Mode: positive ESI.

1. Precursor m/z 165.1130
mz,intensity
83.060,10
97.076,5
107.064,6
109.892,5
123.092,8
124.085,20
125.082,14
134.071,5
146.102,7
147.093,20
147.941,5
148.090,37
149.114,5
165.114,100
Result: Ion formula C8H13N4+; adduct and structure open. This scan alone may not settle the call. Elutes at 600 s.

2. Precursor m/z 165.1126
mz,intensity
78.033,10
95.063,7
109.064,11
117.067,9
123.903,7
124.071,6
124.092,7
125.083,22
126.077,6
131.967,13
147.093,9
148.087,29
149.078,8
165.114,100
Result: Ion formula C8H13N4+; adduct and structure open. This scan alone may not settle the call. Elutes at 598 s.

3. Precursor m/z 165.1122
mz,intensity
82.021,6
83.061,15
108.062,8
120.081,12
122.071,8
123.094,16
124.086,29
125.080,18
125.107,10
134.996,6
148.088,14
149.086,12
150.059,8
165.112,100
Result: Tentative composition C8H13N4+. This scan alone may not settle the call. Elutes at 597 s.

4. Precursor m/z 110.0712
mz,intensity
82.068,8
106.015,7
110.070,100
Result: Ion formula C5H8N3+; adduct and structure open. This scan alone may not settle the call. Elutes at 599 s.

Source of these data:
Study organism: Homo sapiens
Mass spectrometer: maXis
Strain: Lactobacillus gasseri MV-22
Medium: brain heart infusion broth
Extract: SPE, 100% methanol elution
Method: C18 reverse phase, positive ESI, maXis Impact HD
Material: culture supernatant
Setting: aerobic
Data set: HMP cultures full set
